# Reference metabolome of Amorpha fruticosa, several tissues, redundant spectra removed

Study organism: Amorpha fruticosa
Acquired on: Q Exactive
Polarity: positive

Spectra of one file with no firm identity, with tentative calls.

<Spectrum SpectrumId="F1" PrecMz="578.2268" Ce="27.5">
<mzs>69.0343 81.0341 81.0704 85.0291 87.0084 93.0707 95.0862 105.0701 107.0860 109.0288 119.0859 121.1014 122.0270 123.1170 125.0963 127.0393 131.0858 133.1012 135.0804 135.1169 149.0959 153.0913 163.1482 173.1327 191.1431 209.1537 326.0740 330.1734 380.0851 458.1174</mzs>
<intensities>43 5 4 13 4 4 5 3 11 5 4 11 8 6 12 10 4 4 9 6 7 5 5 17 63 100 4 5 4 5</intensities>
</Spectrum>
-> Small ions: 173.1327 C13H17+, 149.0959 C10H13O+, 135.1169 C10H15+, 135.0804 C9H11O+, 127.0393 C6H7O3+, 125.0963 C8H13O+, 123.1170 C9H15+, 121.1014 C9H13+, 109.0288 C6H5O2+, 107.0860 C8H11+.

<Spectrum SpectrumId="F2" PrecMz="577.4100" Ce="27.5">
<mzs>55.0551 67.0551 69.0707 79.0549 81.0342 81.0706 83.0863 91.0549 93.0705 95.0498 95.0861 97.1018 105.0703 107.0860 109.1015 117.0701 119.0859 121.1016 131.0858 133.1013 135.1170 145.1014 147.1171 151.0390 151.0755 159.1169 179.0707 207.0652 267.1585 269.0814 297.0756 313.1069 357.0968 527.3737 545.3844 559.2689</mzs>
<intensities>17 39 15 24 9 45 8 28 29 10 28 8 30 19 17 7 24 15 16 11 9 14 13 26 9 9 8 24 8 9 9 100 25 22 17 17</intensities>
<assignment>"C4H7+" "C5H7+" "C5H9+" "C6H7+" "C5H5O+" "C6H9+" "C6H11+" "C7H7+" "C7H9+" "C6H7O+" "C7H11+" "C7H13+" "C8H9+" "C8H11+" "C8H13+" "C9H9+" "C9H11+" "C9H13+" "C10H11+" "C10H13+" "C10H15+" "C11H13+" "C11H15+" "C8H7O3+" "C9H11O2+" "C12H15+" "C10H11O3+" "C11H11O4+" "C15H23O4+" "C16H13O4+" "" "" "" "C33H51O5+ loss of CH6O2" "C33H53O6+ loss of CH4O" ""</assignment>
</Spectrum>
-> C34H57O7+; most likely C34H56O7 as [M+H]+. No structure assigned. Confidence 0.72.

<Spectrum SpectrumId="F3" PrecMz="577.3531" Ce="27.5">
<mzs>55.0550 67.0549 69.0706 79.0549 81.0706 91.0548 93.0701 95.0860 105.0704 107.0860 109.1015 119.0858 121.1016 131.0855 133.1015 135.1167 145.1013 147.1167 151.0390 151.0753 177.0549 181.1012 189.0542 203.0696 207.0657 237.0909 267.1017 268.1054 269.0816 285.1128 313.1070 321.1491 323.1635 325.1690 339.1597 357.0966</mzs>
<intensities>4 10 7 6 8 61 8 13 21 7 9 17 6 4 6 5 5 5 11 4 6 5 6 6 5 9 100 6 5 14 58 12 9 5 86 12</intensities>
<assignment>"C4H7+" "C5H7+" "C5H9+" "C6H7+" "C6H9+" "C7H7+" "C7H9+" "C7H11+" "C8H9+" "C8H11+" "C8H13+" "C9H11+" "C9H13+" "C10H11+" "C10H13+" "C10H15+" "C11H13+" "C11H15+" "C8H7O3+" "C9H11O2+" "C10H9O3+" "C14H13+" "C11H9O3+" "C12H11O3+" "C11H11O4+" "C16H13O2+" "C17H15O3+" "" "C16H13O4+" "C17H17O4+" "C18H17O5+" "C21H21O3+" "" "" "C21H23O4+" ""</assignment>
</Spectrum>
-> Ion formula probably C36H49O6+. Confidence 0.89.

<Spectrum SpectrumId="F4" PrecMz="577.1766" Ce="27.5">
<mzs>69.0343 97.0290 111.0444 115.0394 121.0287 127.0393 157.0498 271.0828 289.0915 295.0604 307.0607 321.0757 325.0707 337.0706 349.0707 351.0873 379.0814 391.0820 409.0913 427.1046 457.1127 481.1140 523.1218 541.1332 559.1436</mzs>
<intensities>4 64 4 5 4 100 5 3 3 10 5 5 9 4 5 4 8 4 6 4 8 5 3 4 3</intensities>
<assignment>"C4H5O+" "C5H5O2+" "C6H7O2+" "C5H7O3+" "C7H5O2+" "C6H7O3+" "C7H9O4+" "" "" "C17H11O5+" "C18H11O5+" "" "" "" "" "" "" "" "" "" "C23H21O10+ loss of CH12O6" "" "" "" ""</assignment>
</Spectrum>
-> C24H33O16+; most likely C24H32O16 as [M+H]+. No structure assigned. Confidence 0.81.

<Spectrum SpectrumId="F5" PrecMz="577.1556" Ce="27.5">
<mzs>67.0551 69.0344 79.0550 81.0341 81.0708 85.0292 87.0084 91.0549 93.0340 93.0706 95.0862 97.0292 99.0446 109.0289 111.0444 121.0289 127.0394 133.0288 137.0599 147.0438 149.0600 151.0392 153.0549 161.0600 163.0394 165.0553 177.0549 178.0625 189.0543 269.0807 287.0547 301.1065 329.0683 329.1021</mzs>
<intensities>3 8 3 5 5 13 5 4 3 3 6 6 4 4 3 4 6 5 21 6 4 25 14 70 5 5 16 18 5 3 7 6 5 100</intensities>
<assignment>"" "C4H5O+" "" "C5H5O+" "C6H9+" "C4H5O2+" "C3H3O3+" "" "" "" "C7H11+" "C5H5O2+" "" "" "" "" "C6H7O3+" "C8H5O2+" "C8H9O2+" "C9H7O2+" "" "C8H7O3+" "C8H9O3+" "C10H9O2+" "C9H7O3+" "C9H9O3+" "C10H9O3+" "C10H10O3+•" "C11H9O3+" "" "C15H11O6+" "C17H17O5+" "" "C18H17O6+"</assignment>
</Spectrum>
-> C27H29O14+; most likely C27H28O14 as [M+H]+. No structure assigned. Confidence 0.72.

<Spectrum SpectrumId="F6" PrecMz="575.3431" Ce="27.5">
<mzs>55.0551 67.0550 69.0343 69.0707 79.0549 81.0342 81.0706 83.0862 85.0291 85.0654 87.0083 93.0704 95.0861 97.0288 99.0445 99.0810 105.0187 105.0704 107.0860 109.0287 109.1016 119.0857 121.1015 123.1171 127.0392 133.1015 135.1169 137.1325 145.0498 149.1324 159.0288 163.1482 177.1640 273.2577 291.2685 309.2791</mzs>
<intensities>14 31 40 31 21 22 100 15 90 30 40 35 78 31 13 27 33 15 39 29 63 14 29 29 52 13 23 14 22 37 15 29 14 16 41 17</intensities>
<assignment>"C4H7+" "C5H7+" "C4H5O+" "C5H9+" "C6H7+" "C5H5O+" "C6H9+" "C6H11+" "C4H5O2+" "C5H9O+" "C3H3O3+" "C7H9+" "C7H11+" "C5H5O2+" "C5H7O2+" "C6H11O+" "C3H5O4+" "C8H9+" "C8H11+" "C6H5O2+" "C8H13+" "C9H11+" "C9H13+" "C9H15+" "C6H7O3+" "C10H13+" "C10H15+" "C10H17+" "C6H9O4+" "C11H17+" "C6H7O5+" "C12H19+" "C13H21+" "C20H33+" "C20H35O+" "C20H37O2+"</assignment>
</Spectrum>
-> C29H51O11+; most likely C29H50O11 as [M+H]+. No structure assigned. Class: Prenol lipids. Confidence 0.87.

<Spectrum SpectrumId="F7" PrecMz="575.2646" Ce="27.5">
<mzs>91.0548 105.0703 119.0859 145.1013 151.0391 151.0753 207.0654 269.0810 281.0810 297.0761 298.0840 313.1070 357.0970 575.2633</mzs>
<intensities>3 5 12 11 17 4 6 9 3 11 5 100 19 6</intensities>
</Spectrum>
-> Tentative formulas, best first: C34H39O8+ (100% of fragment height). If right, neutral C34H38O8, [M+H]+. Assuming C34H39O8+: peaks explained: 357.0970 C19H17O7+, 313.1070 C18H17O5+, 297.0761 C17H13O5+, 269.0810 C16H13O4+, 207.0654 C11H11O4+, 151.0753 C9H11O2+, 151.0391 C8H7O3+, 145.1013 C11H13+, 119.0859 C9H11+, 105.0703 C8H9+.

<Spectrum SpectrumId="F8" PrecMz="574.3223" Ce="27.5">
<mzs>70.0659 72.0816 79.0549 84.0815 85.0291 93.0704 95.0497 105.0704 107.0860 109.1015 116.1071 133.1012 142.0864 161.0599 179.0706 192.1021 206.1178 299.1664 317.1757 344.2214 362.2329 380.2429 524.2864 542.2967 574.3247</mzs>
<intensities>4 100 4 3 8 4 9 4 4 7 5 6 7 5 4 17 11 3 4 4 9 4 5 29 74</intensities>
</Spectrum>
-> Mass differences fit CH4O to 542.2967. Small ions: 142.0864 C7H12NO2+, 133.1012 C10H13+, 109.1015 C8H13+, 95.0497 C6H7O+.

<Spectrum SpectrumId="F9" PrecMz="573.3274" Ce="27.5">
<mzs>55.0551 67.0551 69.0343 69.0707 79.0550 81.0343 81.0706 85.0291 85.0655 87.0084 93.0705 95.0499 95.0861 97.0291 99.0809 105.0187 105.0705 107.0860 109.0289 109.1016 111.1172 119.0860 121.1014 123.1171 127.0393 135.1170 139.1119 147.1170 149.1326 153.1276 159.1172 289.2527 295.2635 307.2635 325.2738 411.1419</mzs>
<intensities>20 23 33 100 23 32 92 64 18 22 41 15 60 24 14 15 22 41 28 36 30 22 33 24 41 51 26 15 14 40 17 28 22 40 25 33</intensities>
<assignment>"C4H7+" "C5H7+" "C4H5O+" "C5H9+" "C6H7+" "C5H5O+" "C6H9+" "C4H5O2+" "C5H9O+" "C3H3O3+" "C7H9+" "C6H7O+" "C7H11+" "C5H5O2+" "C6H11O+" "C3H5O4+" "C8H9+" "C8H11+" "C6H5O2+" "C8H13+" "C8H15+" "C9H11+" "C9H13+" "C9H15+" "C6H7O3+" "C10H15+" "C9H15O+" "C11H15+" "C11H17+" "C10H17O+" "C12H15+" "C20H33O+" "C19H35O2+" "C20H35O2+" "C20H37O3+" ""</assignment>
</Spectrum>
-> C29H49O11+; most likely C29H48O11 as [M+H]+. No structure assigned. Confidence 0.88.

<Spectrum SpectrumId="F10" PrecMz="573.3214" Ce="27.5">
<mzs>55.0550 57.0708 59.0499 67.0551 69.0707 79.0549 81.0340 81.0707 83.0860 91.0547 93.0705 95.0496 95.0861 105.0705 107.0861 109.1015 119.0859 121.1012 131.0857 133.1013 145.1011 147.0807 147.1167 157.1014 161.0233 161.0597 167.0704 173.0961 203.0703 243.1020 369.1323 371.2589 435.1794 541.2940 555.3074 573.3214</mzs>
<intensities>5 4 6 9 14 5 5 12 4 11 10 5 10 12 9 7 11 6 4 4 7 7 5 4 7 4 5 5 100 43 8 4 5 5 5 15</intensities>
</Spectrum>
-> Tentative formulas, best first: C36H45O6+ (68% of fragment height). Assuming C36H45O6+: peaks explained: 541.2940 C35H41O5+, 371.2589 C24H35O3+, 243.1020 C15H15O3+, 203.0703 C12H11O3+, 173.0961 C12H13O+, 167.0704 C9H11O3+, 161.0597 C10H9O2+, 161.0233 C9H5O3+, 157.1014 C12H13+, 147.1167 C11H15+, 147.0807 C10H11O+, 145.1011 C11H13+, 133.1013 C10H13+, 131.0857 C10H11+, 121.1012 C9H13+, 119.0859 C9H11+, 109.1015 C8H13+, 107.0861 C8H11+, 105.0705 C8H9+, 95.0861 C7H11+, 95.0496 C6H7O+, 93.0705 C7H9+, 91.0547 C7H7+, 83.0860 C6H11+, 81.0707 C6H9+, 81.0340 C5H5O+, 79.0549 C6H7+, 69.0707 C5H9+, 67.0551 C5H7+, 59.0499 C3H7O+, 57.0708 C4H9+, 55.0550 C4H7+.

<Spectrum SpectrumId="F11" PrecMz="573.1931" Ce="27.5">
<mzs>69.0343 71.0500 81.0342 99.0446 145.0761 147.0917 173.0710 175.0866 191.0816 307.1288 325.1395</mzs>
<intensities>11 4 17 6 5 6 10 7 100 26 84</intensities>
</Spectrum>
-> Tentative formulas, best first: C24H33N2O14+ (72% of fragment height). Assuming C24H33N2O14+: assigned ions: 325.1395 C15H21N2O6+, 307.1288 C15H19N2O5+, 191.0816 C10H11N2O2+, 175.0866 C10H11N2O+, 173.0710 C10H9N2O+, 147.0917 C9H11N2+, 145.0761 C9H9N2+, 99.0446 C5H7O2+, 81.0342 C5H5O+, 71.0500 C4H7O+, 69.0343 C4H5O+.

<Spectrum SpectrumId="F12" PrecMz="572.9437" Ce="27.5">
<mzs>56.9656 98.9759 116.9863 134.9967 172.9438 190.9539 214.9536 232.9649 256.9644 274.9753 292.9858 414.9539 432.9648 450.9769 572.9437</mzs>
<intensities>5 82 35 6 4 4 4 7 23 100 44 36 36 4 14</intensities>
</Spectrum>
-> Likely inorganic or metal-containing ion. Confidence 0.80.

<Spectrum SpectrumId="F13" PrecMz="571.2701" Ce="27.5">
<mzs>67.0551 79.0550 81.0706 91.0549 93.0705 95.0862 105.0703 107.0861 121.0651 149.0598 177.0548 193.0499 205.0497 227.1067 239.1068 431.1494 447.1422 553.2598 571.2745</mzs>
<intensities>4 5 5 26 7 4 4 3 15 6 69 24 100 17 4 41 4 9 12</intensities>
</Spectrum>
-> Tentative formulas, best first: C35H39O7+ (78% of fragment height). If right, neutral C35H38O7, [M+H]+. Assuming C35H39O7+: main product ions: 553.2598 C35H37O6+, 431.1494 C26H23O6+, 239.1068 C16H15O2+, 227.1067 C15H15O2+, 205.0497 C11H9O4+, 193.0499 C10H9O4+, 177.0548 C10H9O3+, 149.0598 C9H9O2+, 121.0651 C8H9O+, 105.0703 C8H9+, 95.0862 C7H11+, 93.0705 C7H9+, 91.0549 C7H7+, 81.0706 C6H9+, 79.0550 C6H7+.

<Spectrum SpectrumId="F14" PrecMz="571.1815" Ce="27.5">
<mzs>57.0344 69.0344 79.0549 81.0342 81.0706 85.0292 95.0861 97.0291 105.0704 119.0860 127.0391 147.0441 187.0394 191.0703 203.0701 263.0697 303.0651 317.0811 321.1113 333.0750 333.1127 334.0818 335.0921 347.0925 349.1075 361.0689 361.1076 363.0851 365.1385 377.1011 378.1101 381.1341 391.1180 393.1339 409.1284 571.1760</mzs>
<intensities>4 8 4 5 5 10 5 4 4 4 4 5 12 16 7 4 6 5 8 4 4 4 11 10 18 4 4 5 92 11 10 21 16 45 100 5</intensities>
<assignment>"" "C4H5O+" "C6H7+" "C5H5O+" "C6H9+" "C4H5O2+" "C7H11+" "" "" "" "" "C9H7O2+" "C11H7O3+" "C11H11O3+" "C12H11O3+" "" "C19H11O4+" "C20H13O4+" "" "" "C21H17O4+" "" "C20H15O5+" "C21H15O5+" "C21H17O5+" "" "C22H17O5+" "" "C22H21O5+" "" "" "C22H21O6+ loss of C7H10O6" "C23H19O6+ loss of C6H12O6" "C23H21O6+ loss of C6H10O6" "C23H21O7+ loss of C6H10O5" "C29H31O12+ (precursor)"</assignment>
</Spectrum>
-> C29H31O12+; most likely C29H30O12 as [M+H]+. No structure assigned. Confidence 0.81.

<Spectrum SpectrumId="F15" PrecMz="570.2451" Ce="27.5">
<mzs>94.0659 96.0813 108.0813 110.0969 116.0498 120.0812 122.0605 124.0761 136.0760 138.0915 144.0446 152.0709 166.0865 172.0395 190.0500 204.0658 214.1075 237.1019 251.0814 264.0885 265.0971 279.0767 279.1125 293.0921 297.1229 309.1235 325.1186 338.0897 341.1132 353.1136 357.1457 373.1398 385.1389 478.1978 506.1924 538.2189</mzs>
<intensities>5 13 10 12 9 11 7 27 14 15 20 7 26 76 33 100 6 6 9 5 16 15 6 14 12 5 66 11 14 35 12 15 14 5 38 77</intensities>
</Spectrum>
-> Mass differences fit CH4O to 538.2189. Small ions: 166.0865 C9H12NO2+, 152.0709 C8H10NO2+, 138.0915 C8H12NO+, 136.0760 C8H10NO+, 124.0761 C7H10NO+, 122.0605 C7H8NO+, 120.0812 C8H10N+, 116.0498 C8H6N+, 110.0969 C7H12N+, 108.0813 C7H10N+, 96.0813 C6H10N+. Tentative formulas, best first: C29H36N3O9+ (100% of fragment height).
